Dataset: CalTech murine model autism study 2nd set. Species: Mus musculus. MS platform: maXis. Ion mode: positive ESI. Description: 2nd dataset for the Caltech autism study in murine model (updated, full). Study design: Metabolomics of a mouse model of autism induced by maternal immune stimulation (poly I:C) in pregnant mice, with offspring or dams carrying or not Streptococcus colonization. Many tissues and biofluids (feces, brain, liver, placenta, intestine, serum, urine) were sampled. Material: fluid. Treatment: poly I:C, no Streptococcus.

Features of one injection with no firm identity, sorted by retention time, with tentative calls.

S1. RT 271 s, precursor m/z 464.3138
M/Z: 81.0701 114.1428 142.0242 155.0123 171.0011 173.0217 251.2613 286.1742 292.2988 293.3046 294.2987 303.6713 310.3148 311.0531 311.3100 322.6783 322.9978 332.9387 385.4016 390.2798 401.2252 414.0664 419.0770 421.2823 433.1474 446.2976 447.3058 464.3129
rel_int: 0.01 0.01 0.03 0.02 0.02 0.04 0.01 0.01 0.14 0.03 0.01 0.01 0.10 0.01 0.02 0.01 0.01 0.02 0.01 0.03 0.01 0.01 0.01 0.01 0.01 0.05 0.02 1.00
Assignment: A weak lead: LPE O-18:2, C23H46NO6P, [M+H]+.

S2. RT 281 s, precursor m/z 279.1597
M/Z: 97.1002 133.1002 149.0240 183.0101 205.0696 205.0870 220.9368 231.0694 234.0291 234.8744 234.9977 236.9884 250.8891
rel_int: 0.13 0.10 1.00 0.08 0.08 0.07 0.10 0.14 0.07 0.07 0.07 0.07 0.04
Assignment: Mass differences fit C6H10O4 to 133.1002. [M+H]+ of C16H22O4; a weak lead is Dibutyl phthalate, CCCCOC(=O)c1ccccc1C(=O)OCCCC or something close to it. Likely class: Benzene and substituted derivatives. Estimated probability 0.55.
Candidates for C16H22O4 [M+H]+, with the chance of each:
Dibutyl phthalate, CCCCOC(=O)c1ccccc1C(=O)OCCCC: 13%
Butyl isobutyl phthalate, CCCCOC(=O)c1ccccc1C(=O)OCC(C)C: 9%
something else: 78%

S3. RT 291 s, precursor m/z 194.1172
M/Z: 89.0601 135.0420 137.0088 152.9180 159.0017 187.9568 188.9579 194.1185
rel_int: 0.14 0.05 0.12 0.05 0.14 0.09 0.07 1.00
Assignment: Tentative composition C11H16NO2+. This scan alone may not settle the call.

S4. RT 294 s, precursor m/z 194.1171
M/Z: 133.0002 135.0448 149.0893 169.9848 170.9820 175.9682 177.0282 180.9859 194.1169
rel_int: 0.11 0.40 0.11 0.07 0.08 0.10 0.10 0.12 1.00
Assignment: Mass differences fit C3H9N to 135.0448. Tentative composition C11H16NO2+.

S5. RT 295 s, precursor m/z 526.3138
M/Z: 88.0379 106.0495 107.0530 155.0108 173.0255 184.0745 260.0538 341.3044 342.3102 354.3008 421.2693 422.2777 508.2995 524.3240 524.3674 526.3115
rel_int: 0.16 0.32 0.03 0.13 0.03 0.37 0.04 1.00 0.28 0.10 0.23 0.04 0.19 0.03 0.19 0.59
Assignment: Probably LPS 18:0, C24H48NO9P, as [M+H]+. Estimated probability 0.90.

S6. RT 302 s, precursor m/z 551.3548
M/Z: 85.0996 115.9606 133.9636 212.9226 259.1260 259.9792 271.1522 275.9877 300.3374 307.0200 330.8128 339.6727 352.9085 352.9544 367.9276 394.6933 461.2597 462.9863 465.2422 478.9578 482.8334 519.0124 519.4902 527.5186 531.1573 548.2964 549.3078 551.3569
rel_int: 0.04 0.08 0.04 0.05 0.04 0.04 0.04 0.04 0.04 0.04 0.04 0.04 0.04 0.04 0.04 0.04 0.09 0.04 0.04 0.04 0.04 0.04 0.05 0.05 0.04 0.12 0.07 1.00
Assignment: Tentative composition C29H52NaO8+. Another ion of the same compound would help confirm this.

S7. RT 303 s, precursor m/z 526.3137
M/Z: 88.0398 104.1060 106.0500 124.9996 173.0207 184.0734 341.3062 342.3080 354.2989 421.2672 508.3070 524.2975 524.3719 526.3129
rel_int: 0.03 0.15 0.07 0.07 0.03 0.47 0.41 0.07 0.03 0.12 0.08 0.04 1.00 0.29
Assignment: Ion formula C24H49NO9P+; adduct and structure open.

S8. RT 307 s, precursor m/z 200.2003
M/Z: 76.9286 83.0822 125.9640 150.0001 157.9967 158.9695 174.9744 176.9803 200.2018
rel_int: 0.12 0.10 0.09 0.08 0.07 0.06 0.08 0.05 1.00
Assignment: Tentative composition C12H26NO+. This scan alone may not settle the call.

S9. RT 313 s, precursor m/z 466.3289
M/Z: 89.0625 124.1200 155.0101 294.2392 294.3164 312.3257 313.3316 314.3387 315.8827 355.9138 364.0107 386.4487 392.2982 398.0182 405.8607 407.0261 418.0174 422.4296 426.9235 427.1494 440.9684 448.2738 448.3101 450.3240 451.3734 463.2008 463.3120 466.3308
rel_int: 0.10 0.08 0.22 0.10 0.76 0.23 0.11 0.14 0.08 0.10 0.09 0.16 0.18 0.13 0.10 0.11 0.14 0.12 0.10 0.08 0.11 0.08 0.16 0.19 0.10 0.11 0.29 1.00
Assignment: Tentative composition C23H49NO6P+.

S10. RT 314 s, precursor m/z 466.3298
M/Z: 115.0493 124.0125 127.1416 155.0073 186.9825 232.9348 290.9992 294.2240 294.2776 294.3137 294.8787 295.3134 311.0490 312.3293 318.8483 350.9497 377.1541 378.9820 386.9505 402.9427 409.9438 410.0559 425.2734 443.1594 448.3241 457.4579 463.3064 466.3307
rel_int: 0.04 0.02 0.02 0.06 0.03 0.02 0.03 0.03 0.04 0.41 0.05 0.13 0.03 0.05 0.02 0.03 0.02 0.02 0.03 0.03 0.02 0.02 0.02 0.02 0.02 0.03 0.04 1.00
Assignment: Ion formula C23H49NO6P+; adduct and structure open.

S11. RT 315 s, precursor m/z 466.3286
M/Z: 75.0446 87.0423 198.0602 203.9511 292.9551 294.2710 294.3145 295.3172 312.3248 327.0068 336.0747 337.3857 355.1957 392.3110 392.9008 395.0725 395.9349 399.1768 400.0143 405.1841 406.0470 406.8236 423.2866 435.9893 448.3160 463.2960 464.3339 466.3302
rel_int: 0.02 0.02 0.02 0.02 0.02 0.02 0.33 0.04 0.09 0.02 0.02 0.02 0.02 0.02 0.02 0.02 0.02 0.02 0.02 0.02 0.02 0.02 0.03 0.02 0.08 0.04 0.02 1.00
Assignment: Mass differences fit H2O to 448.3160. A weak lead: LPE O-18:1, C23H48NO6P, [M+H]+. Estimated probability 0.64.

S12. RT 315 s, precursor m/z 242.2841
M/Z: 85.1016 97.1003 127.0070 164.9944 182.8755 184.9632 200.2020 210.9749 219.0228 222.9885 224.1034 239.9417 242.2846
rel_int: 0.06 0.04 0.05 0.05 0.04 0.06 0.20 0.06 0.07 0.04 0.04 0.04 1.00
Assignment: Tentative composition C16H36N+.

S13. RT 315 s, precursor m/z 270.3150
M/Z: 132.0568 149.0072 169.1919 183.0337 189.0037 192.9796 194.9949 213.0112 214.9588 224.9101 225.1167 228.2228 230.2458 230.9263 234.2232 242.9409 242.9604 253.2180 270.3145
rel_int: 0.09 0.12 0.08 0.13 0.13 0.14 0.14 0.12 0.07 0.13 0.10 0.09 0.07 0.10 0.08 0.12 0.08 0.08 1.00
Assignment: Tentative composition C18H40N+. This scan alone may not settle the call. Much of the strong signal is not assigned to this ion.

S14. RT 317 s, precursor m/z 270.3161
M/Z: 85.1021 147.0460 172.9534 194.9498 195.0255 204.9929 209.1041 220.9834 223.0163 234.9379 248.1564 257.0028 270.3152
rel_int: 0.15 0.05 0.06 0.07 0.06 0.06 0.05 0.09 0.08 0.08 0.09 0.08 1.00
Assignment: Ion formula C18H40N+; adduct and structure open.

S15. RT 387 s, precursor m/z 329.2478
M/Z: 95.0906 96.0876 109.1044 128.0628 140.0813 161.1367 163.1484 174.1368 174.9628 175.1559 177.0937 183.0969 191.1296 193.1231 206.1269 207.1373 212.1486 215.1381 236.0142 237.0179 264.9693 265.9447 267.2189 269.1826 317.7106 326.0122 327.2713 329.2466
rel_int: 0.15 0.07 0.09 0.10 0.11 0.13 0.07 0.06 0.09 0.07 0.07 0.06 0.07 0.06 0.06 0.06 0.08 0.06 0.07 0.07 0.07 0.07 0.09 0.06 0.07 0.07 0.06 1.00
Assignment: Tentative composition C22H33O2+.
